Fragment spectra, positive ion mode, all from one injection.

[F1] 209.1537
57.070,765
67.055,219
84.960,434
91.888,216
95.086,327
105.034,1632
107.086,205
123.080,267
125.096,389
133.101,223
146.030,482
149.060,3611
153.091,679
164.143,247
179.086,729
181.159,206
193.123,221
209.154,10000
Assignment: Tentative composition C13H21O2+. Retention 285 s.

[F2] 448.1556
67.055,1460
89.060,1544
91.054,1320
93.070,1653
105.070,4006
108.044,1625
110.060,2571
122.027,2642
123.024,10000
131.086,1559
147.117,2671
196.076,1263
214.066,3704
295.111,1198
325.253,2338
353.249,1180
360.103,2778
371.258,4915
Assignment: By mass alone: 147.117 C11H15+, 131.086 C10H11+, 110.060 C6H8NO+, 108.044 C6H6NO+, 105.070 C8H9+, 93.070 C7H9+, 91.054 C7H7+, 89.060 C4H9O2+, 67.055 C5H7+. Commonly read as 89.060 (polyethylene glycol unit), though other structures fit. Retention 286 s.

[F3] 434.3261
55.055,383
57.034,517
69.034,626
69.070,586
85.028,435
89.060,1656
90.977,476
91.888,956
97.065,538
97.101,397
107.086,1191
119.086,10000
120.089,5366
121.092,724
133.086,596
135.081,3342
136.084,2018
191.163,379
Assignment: Tentative composition C26H44NO4+. A better scan would help confirm this. Retention 286 s.
Assigned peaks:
135.081: C9H11O+
119.086: C9H11+
107.086: C8H11+
97.065: C6H9O+
85.028: C4H5O2+
69.070: C5H9+
69.034: C4H5O+
57.034: C3H5O+

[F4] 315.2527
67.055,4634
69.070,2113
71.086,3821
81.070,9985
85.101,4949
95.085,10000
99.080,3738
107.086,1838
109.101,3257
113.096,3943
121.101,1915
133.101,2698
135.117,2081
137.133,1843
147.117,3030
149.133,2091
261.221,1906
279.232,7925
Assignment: Ion C18H35O4+, likely [M+H]+ of C18H34O4; structure open. Likely class: Fatty Acyls. Retention 286 s.
Assigned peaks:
279.232: C18H31O2+ (2 H2O lost)
261.221: C18H29O+ (3 H2O lost)
149.133: C11H17+ (C7H18O4 lost)
147.117: C11H15+ (C7H20O4 lost)
137.133: C10H17+ (C8H18O4 lost)
135.117: C10H15+ (C8H20O4 lost)
133.101: C10H13+ (C8H22O4 lost)
121.101: C9H13+ (C9H22O4 lost)
113.096: C7H13O+
109.101: C8H13+
107.086: C8H11+
99.080: C6H11O+
95.085: C7H11+
85.101: C6H13+
81.070: C6H9+
71.086: C5H11+
69.070: C5H9+
67.055: C5H7+

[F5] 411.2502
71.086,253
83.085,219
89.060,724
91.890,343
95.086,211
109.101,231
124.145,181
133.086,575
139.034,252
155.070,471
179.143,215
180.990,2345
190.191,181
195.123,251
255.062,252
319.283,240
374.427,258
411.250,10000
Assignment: Ion C24H36NaO4+, likely [M+Na]+ of C24H36O4; structure open. Likely class: Steroids and steroid derivatives. This ion alone may not settle the call. Retention 289 s.
Assigned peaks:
411.250: C24H36NaO4+ (precursor)
255.062: C13H12NaO4+ (C11H24 lost)
179.143: C12H19O+
155.070: C8H11O3+
109.101: C8H13+
95.086: C7H11+
83.085: C6H11+
71.086: C5H11+

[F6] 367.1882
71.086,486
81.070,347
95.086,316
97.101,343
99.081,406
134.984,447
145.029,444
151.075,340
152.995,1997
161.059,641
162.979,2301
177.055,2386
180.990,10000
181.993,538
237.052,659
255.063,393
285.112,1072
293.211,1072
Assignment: Ion C16H32O7P+, likely [M+H]+ of C16H31O7P; structure open. Likely class: Organic phosphonic acids and derivatives. Retention 289 s.
Assigned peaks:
237.052: C8H14O6P+ (C8H18O lost)
180.990: C4H6O6P+ (C12H26O lost)
177.055: C10H9O3+ (C6H23O4P lost)
162.979: C4H4O5P+
161.059: C10H9O2+
152.995: C3H6O5P+
145.029: C9H5O2+
134.984: C3H4O4P+
99.081: C6H11O+
71.086: C5H11+
Candidates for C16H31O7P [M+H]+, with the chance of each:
CCCCOC(=O)CC(C(=O)O)P(=O)(OCCCC)OCCCC (in silico) (0.07)
CCCCOC(=O)CC(C(=O)OCCCC)P(=O)(OCC)OCC (in silico) (0.05)
something else (0.88)

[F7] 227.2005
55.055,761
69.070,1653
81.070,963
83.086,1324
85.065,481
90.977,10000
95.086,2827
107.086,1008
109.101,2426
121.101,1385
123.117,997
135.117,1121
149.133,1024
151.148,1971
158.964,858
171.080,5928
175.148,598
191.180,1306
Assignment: Ion C14H27O2+, likely [M+H]+ of C14H26O2; structure open. Much of the strong signal is not assigned to this ion. Retention 290 s.

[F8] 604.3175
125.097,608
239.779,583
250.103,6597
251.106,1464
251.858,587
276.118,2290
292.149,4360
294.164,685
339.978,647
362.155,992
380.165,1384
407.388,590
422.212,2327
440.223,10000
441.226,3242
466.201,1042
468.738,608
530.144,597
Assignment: Ion C35H43FN3O5+, likely [M+NH4]+ of C35H39FN2O5; structure open. Likely class: Pyrroles. Retention 291 s.
Assigned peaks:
466.201: C27H29FNO5+ (C8H14N2 lost)
362.155: C23H21FNO2+
292.149: C20H19FN+
276.118: C19H15FN+
250.103: C17H13FN+
125.097: C8H13O+
Candidates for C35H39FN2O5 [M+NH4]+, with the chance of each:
CCOC(=O)CC(O)CC(O)CCn1c(-c2ccc(F)cc2)c(-c2ccccc2)c(C(=O)Nc2ccccc2)c1C(C)C (0.13)
something else (0.87)

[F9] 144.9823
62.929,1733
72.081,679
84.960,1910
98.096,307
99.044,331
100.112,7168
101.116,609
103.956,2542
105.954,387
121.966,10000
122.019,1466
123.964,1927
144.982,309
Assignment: Reads as inorganic or metal-containing ion. A better scan would help confirm this. Retention 291 s.

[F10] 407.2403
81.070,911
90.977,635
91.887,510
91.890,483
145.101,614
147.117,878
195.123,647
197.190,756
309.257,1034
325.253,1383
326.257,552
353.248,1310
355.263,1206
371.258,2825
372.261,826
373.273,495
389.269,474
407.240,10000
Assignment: By mass alone: 147.117 C11H15+, 145.101 C11H13+, 81.070 C6H9+. Retention 292 s.

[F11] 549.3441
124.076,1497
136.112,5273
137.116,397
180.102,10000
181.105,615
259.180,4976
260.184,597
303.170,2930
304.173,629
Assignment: By mass alone: 136.112 C9H14N+, 124.076 C7H10NO+. Retention 292 s.

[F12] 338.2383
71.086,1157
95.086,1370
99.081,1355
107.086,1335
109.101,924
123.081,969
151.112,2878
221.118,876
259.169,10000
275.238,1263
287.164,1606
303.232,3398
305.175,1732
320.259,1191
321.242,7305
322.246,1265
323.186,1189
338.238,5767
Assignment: By mass alone: 123.081 C8H11O+, 109.101 C8H13+, 107.086 C8H11+, 99.081 C6H11O+, 95.086 C7H11+, 71.086 C5H11+. Retention 292 s.

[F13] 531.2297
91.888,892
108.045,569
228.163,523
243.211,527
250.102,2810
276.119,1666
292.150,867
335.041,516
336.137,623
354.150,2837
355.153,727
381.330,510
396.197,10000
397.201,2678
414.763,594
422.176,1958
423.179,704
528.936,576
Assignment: Tentative composition C31H32FN2O5+. Retention 292 s.
Assigned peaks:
292.150: C20H19FN+
276.119: C19H15FN+
250.102: C17H13FN+
108.045: C6H6NO+

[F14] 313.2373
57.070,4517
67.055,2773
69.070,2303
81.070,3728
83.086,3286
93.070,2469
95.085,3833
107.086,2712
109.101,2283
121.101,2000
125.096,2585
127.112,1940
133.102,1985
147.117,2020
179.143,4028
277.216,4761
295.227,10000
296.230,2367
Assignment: Probably FA 18:2;O2, C18H32O4, as [M+H]+. Retention 293 s.
Assigned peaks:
295.227: C18H31O3+ (H2O lost)
277.216: C18H29O2+ (2 H2O lost)
179.143: C12H19O+ (C6H14O3 lost)
147.117: C11H15+ (C7H18O4 lost)
133.102: C10H13+ (C8H20O4 lost)
127.112: C8H15O+ (C10H18O3 lost)
125.096: C8H13O+ (C10H20O3 lost)
121.101: C9H13+ (C9H20O4 lost)
109.101: C8H13+
107.086: C8H11+
95.085: C7H11+
93.070: C7H9+
83.086: C6H11+
81.070: C6H9+
69.070: C5H9+
67.055: C5H7+
57.070: C4H9+

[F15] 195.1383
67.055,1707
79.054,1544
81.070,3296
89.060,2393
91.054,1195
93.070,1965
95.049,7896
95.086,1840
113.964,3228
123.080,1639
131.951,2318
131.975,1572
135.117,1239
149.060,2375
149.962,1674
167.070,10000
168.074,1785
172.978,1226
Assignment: Ion C12H19O2+, likely [M+H]+ of C12H18O2; structure open. Retention 294 s.
